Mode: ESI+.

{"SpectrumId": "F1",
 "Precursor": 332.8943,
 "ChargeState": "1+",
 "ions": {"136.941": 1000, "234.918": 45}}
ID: Likely inorganic or metal-containing ion. This scan alone may not settle the call. Confidence 0.78. Observed at 7.1 min. Collision energy 35.

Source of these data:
Source: Vibrio cholerae
Instrument: Thermo Fusion Orbitrap
Study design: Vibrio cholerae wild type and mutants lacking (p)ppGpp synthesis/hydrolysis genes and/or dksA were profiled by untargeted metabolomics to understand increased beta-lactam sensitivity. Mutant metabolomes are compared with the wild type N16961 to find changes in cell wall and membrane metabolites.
Method: hilic pos
Strain: N16961 background
Material: bacterial cells
This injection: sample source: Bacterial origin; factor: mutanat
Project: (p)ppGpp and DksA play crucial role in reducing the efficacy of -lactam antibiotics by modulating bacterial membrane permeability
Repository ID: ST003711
